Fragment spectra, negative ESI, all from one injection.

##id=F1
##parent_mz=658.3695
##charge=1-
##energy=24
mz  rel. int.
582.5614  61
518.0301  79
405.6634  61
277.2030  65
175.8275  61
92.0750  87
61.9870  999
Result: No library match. Ranked ion formulas (unconfirmed): C33H57NO10P-, score 0.31. Elutes at 11.6 min.

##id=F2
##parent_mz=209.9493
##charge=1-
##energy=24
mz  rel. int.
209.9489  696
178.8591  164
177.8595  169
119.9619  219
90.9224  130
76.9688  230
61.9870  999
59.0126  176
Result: Likely inorganic or metal-containing ion. Elutes at 11.7 min.

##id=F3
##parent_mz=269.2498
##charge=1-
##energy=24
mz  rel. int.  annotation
269.2495  999  C17H33O2- (precursor)
226.0695  81
76.0212  52
60.0031  55
59.0125  562  C2H3O2-
Result: Tentative composition C17H33O2-. The spectrum may be mixed. Elutes at 11.5 min.

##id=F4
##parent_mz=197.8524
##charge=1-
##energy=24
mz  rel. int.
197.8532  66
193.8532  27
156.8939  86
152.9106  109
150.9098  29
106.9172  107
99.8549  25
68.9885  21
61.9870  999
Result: Likely inorganic or metal-containing ion. The spectrum may be mixed. Elutes at 11.5 min.

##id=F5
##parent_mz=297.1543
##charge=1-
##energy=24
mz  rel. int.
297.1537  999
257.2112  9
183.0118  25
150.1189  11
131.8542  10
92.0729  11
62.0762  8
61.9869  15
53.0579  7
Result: Ion formula C16H25O3S-; adduct and structure open. Elutes at 11.5 min.

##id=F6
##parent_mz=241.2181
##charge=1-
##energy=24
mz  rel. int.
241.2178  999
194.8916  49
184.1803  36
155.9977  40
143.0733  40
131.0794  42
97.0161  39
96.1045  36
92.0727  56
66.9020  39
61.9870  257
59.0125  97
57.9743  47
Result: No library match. No confident formula. Elutes at 11.6 min.

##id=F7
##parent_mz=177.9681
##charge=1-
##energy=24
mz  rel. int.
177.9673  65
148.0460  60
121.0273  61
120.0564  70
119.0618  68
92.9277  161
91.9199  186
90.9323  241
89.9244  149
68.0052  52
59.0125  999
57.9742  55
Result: Likely inorganic or metal-containing ion. Elutes at 11.7 min.

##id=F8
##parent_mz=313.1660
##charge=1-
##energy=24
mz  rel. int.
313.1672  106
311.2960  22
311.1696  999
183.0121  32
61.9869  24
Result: Likely formula C17H28O3S ([M-H]-, ion C17H27O3S-). Likely class: Benzene and substituted derivatives. What was isolated is the M+2 isotope of that ion. Elutes at 11.7 min.

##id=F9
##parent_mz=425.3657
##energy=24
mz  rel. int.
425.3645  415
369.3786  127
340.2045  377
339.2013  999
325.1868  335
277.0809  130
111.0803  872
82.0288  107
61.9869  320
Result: Tentative composition C26H49O4-. This scan alone may not settle the call. Much of the strong signal is not assigned to this ion. Elutes at 11.6 min.

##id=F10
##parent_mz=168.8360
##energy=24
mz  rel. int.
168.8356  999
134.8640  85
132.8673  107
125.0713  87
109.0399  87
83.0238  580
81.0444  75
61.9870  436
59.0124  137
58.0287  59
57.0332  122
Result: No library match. No confident formula. The spectrum may be mixed. Elutes at 11.5 min.

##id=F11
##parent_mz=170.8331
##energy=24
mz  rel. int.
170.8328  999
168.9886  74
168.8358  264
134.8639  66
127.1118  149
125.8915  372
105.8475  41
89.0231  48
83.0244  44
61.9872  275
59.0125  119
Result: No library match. No confident formula. Elutes at 11.6 min.

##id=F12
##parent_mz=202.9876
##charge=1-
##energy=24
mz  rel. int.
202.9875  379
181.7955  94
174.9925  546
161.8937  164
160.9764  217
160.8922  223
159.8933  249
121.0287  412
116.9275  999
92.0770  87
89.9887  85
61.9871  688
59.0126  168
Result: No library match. No confident formula. Mass differences fit CO to 174.9925, C2H2O to 160.9764. Elutes at 11.6 min.

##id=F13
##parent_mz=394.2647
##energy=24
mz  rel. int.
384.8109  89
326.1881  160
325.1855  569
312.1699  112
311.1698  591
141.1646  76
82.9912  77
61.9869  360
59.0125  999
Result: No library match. No confident formula. Elutes at 11.5 min.

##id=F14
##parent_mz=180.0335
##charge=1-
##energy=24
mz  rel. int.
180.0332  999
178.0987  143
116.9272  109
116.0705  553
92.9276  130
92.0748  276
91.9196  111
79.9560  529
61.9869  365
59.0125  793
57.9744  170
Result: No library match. Ranked ion formulas (unconfirmed): C5H10NO4S-, score 0.78. Under C5H10NO4S-: fragments: 116.0705 C5H10NO2-, 59.0125 C2H3O2-, 57.9744 CNS-. Elutes at 11.6 min.

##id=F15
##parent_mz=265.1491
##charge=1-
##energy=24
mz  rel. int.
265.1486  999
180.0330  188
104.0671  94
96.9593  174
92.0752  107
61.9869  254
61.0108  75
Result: Tentative composition C12H25O4S-. Elutes at 11.8 min.

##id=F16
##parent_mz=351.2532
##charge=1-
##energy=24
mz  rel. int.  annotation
283.2644  999  C18H35O2- loss of CHNaO2
255.2332  290  C16H31O2- loss of C3H5NaO2
110.9352  265
61.9871  736
Result: Tentative composition C19H36NaO4-. This ion alone may not settle the call. Elutes at 11.7 min.

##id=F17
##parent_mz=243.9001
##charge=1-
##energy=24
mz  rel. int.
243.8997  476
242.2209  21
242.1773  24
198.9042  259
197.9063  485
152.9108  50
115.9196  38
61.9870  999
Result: Likely inorganic or metal-containing ion. Elutes at 11.6 min.

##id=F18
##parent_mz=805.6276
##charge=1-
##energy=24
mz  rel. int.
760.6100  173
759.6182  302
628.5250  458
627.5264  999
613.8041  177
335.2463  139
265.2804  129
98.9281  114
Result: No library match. No confident formula. Mass differences fit CH3NO to 760.6100, CH2O2 to 759.6182. Elutes at 11.7 min.

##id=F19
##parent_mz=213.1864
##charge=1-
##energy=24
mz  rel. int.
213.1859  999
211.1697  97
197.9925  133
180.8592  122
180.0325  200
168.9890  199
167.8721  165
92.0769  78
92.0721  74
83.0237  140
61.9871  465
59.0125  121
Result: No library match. No confident formula. Elutes at 11.7 min.

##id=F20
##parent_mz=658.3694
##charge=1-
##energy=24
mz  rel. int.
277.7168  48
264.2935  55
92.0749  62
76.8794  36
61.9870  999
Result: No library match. Ranked ion formulas (unconfirmed): C33H57NO10P-, score 0.28. Elutes at 11.8 min.

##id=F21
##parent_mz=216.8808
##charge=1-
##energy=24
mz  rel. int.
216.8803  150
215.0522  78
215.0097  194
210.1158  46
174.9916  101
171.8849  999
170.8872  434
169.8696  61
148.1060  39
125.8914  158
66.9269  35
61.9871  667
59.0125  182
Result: Likely inorganic or metal-containing ion. Elutes at 11.5 min.

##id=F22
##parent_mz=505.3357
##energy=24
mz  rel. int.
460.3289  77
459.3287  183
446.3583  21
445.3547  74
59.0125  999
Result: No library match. No confident formula. The spectrum may be mixed. Elutes at 11.5 min.

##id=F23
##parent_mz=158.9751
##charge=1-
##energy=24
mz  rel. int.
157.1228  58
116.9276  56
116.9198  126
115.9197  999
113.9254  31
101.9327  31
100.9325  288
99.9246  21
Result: Likely inorganic or metal-containing ion. Elutes at 11.6 min.

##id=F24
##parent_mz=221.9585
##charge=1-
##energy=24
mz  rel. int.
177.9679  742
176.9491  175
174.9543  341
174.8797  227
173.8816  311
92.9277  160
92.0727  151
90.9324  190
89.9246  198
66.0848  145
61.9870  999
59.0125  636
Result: Likely inorganic or metal-containing ion. Elutes at 11.7 min.

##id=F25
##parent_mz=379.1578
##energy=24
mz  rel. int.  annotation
322.6701  92
312.1723  191
311.1695  999
305.1358  88  C15H22NaO5- loss of C3H6S
297.1536  217
158.0075  72
81.0948  73
61.9871  114
52.0523  60
Result: Tentative composition C18H28NaO5S-. This ion alone may not settle the call. Elutes at 11.7 min.

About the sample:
Organism or sample type: Homo sapiens
Acquired on: Thermo Q Exactive Orbitrap
Study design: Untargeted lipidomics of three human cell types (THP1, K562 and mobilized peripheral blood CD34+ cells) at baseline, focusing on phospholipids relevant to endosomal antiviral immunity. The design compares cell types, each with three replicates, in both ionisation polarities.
Strain: K562
Material: cultured cells
Genotype: IFITM3 overexpression
This injection: group: K562 Oe-IFITM3; chromatography: Reversed phase; ACQUITY UPLC HSS T3 (150 x 2.1mm,1.8um)
Project: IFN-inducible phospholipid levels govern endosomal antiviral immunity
